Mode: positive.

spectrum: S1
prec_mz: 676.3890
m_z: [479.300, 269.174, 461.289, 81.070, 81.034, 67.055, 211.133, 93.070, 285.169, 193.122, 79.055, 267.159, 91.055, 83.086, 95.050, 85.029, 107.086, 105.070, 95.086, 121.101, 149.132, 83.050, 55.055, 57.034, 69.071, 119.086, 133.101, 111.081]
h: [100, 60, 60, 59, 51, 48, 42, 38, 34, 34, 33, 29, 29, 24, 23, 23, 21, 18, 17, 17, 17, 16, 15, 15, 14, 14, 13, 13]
Likely formula C33H54O13 ([M+NH4]+, ion C33H58NO13+). Collision energy 27.5.
Fragment ions: 55.055 C4H7+ | 57.034 C3H5O+ | 67.055 C5H7+ | 69.071 C5H9+ | 79.055 C6H7+ | 81.034 C5H5O+ | 81.070 C6H9+ | 83.050 C5H7O+ | 83.086 C6H11+ | 85.029 C4H5O2+ | 91.055 C7H7+ | 93.070 C7H9+ | 95.050 C6H7O+ | 95.086 C7H11+ | 105.070 C8H9+ | 107.086 C8H11+ | 111.081 C7H11O+ | 119.086 C9H11+ | 121.101 C9H13+ | 133.101 C10H13+ | 149.132 C11H17+ | 193.122 C12H17O2+ | 211.133 C12H19O3+ | 267.159 C15H23O4+ | 269.174 C15H25O4+ | 285.169 C15H25O5+ | 479.300 C27H43O7+

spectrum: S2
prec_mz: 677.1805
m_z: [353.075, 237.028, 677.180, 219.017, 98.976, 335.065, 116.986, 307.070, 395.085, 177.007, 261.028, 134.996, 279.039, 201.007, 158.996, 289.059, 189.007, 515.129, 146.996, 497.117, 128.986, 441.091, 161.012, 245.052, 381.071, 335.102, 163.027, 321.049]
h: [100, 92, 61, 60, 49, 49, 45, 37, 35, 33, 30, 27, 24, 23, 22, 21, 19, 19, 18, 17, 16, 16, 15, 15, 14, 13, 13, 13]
Precursor loses C6H10O5 to 515.129, C6H12O6 to 497.117, C12H20O10 to 353.075. No formula scored well. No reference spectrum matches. Collision energy 27.5.

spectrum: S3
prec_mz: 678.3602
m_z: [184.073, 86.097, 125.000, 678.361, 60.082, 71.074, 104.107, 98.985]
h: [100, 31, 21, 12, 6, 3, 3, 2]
Ion formula probably C32H57NO12P+. Collision energy 27.5.
Fragment ions: 60.082 C3H10N+ | 86.097 C5H12N+ | 125.000 C2H6O4P+ | 184.073 C5H15NO4P+ | 678.361 C32H57NO12P+ (precursor)
